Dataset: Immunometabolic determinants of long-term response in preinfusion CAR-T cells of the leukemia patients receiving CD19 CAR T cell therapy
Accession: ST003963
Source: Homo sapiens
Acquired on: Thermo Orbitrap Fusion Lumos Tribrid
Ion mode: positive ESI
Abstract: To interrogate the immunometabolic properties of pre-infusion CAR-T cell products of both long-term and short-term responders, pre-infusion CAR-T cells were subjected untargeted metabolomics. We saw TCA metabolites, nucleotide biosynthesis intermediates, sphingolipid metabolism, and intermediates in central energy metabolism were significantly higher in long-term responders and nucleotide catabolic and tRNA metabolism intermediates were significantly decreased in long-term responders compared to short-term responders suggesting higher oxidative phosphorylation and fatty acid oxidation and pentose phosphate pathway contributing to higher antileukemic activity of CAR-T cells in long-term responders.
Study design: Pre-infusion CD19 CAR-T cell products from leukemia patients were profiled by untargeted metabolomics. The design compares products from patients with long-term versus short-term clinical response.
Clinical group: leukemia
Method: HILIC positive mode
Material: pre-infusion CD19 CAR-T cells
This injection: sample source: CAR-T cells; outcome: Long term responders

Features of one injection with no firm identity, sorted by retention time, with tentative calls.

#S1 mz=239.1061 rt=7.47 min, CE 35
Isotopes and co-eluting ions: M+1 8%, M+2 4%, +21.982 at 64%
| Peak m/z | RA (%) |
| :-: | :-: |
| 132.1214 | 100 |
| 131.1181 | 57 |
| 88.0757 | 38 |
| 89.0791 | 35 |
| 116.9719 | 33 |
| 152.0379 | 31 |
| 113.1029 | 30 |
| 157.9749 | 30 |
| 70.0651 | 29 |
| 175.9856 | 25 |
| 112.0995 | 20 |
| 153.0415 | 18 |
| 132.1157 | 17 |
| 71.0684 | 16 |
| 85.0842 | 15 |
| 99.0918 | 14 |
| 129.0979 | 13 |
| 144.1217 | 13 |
Ion formula probably C8H19N2O4S+. Some main peaks are unassigned, so the spectrum may be mixed.

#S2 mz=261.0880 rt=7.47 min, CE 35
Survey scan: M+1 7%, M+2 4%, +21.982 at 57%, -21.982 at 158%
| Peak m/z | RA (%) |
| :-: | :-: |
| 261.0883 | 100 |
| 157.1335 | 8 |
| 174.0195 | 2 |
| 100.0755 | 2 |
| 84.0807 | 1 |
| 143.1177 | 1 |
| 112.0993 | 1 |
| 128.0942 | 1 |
[M+Na]+ of C8H18N2O4S, probably 4-(2-Hydroxyethyl)-1-piperazineethanesulfonic acid, O=S(=O)(O)CCN1CCN(CCO)CC1. Class: Diazinanes. Estimated probability 0.88.
Candidates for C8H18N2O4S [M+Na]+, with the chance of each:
- 0.88 4-(2-Hydroxyethyl)-1-piperazineethanesulfonic acid, O=S(=O)(O)CCN1CCN(CCO)CC1
- 0.12 something else

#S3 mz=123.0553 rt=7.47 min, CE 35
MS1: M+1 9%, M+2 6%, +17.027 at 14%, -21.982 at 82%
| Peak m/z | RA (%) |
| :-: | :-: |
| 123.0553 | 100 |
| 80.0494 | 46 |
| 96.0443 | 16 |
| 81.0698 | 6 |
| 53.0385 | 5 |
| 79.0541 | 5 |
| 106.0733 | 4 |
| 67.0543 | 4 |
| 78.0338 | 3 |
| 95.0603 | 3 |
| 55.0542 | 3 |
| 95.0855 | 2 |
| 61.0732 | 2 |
Precursor loses HCN to 96.0443, HNCO to 80.0494. [M+H]+ of C6H6N2O; probably Nicotinamide, NC(=O)c1cccnc1 or a near isomer. Estimated probability 0.79.
Candidates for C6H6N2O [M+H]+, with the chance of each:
- 0.46 Nicotinamide, NC(=O)c1cccnc1
- 0.54 something else

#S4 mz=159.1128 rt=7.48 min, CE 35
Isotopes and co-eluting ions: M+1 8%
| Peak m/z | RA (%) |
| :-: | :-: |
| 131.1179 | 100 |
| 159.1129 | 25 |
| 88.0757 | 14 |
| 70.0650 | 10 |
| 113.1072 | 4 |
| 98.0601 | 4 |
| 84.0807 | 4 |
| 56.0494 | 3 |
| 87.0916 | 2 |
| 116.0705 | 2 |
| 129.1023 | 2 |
Precursor loses CO to 131.1179. [M+H]+ of C7H14N2O2, probably 4-(2-hydroxyethyl)piperazine-1-carbaldehyde, O=CN1CCN(CCO)CC1. Estimated probability 0.74.
Candidates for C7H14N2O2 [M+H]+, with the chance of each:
- 0.74 4-(2-hydroxyethyl)piperazine-1-carbaldehyde, O=CN1CCN(CCO)CC1
- 0.03 1-(2-hydroxyethyl)-3-methylpiperazin-2-one, CC1NCCN(CCO)C1=O
- 0.23 something else

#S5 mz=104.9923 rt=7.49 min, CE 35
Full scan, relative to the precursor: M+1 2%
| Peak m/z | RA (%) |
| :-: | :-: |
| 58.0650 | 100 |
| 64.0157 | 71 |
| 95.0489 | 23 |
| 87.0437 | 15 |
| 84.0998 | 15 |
No formula scored well. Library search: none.

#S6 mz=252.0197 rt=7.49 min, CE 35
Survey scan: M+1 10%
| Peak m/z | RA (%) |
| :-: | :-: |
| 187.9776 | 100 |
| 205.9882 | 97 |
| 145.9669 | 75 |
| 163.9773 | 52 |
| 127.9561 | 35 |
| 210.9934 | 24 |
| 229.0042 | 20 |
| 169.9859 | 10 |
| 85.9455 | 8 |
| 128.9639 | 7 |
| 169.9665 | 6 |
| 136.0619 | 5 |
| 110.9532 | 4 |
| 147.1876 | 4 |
Reads as inorganic or metal-containing ion. Estimated probability 0.80.

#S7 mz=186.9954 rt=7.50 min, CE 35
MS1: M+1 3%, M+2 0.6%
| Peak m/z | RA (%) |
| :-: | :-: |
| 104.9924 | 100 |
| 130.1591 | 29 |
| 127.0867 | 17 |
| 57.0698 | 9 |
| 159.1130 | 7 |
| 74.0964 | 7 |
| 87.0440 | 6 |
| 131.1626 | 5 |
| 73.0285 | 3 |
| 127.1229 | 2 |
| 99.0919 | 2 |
No formula scored well. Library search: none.

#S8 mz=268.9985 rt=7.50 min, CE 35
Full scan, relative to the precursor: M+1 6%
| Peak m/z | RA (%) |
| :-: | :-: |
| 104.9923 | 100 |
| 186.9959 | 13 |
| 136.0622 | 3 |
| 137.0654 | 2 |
Probably not a sample metabolite as such: salt cluster ion, C6H9O6Na4+. Estimated probability 0.97.
